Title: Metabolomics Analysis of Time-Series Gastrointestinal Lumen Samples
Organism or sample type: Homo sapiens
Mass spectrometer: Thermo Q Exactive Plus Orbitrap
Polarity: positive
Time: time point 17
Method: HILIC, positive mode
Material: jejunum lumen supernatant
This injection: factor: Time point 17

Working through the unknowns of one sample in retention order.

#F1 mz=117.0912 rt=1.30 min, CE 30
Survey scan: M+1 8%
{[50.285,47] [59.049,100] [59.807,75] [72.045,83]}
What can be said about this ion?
The ion is C6H13O2+. Much of the strong signal is not assigned to this ion.

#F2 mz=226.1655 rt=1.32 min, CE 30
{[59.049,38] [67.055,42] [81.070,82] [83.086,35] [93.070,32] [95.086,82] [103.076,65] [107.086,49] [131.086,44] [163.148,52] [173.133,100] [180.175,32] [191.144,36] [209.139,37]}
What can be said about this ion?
The ion is C9H24NO5+. This ion alone may not settle the call. The spectrum may be mixed.
Peaks:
- 59.049: C3H7O+
- 67.055: C5H7+
- 81.070: C6H9+
- 83.086: C6H11+
- 93.070: C7H9+
- 95.086: C7H11+
- 103.076: C5H11O2+
- 107.086: C8H11+
- 209.139: C9H21O5+

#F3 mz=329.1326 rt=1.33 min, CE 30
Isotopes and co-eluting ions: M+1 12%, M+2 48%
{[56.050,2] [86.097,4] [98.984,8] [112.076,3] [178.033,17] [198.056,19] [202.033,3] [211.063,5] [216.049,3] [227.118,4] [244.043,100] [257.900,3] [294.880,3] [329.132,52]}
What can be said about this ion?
Likely formula C18H20N2O2S ([M+H]+, ion C18H21N2O2S+).
Peaks:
- 86.097: C5H12N+
- 178.033: C9H8NOS+
- 198.056: C12H8NO2+
- 244.043: C13H10NO2S+
- 329.132: precursor

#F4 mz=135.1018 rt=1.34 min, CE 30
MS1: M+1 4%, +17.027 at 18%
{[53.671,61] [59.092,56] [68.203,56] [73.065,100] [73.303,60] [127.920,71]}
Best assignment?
Likely formula C6H14O3 ([M+H]+, ion C6H15O3+). Much of the strong signal is not assigned to this ion.

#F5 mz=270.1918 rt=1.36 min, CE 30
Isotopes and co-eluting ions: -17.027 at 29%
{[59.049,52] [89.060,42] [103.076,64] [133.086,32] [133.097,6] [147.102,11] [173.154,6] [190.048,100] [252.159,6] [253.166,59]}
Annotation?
The ion is C11H28NO6+. Likely class: Organooxygen compounds.
Peaks:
- 59.049: C3H7O+
- 89.060: C4H9O2+
- 103.076: C5H11O2+
- 133.086: C6H13O3+
- 147.102: C7H15O3+
- 173.154: C10H21O2+
- 253.166: C11H25O6+

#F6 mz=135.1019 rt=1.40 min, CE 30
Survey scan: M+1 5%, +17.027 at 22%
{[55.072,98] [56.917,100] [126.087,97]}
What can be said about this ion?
Tentative composition C6H15O3+.

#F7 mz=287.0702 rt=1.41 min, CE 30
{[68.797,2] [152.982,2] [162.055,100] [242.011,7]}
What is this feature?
Likely formula C11H14N2O5S ([M+H]+, ion C11H15N2O5S+).
Chance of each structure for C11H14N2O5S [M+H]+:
- CC(=O)Nc1ccc(C(=O)NCCS(=O)(=O)O)cc1 (in silico), p=0.09
- Cc1c(NC=O)cccc1C(=O)NCCS(=O)(=O)O (in silico), p=0.04
- Cc1cc(C(=O)NCCS(=O)(=O)O)ccc1NC=O (in silico), p=0.03
- not listed, p=0.84
Peaks:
- 162.055: C9H8NO2+
- 242.011: C9H8NO5S+

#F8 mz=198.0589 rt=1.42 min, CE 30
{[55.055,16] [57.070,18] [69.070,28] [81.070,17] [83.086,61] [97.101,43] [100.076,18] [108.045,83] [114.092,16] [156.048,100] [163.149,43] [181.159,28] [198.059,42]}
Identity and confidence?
Tentative composition C9H12NO2S+. The spectrum may be mixed.
Peaks:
- 55.055: C4H7+
- 57.070: C4H9+
- 69.070: C5H9+
- 81.070: C6H9+
- 83.086: C6H11+
- 100.076: C5H10NO+
- 108.045: C6H6NO+
- 156.048: C7H10NOS+
- 198.059: precursor
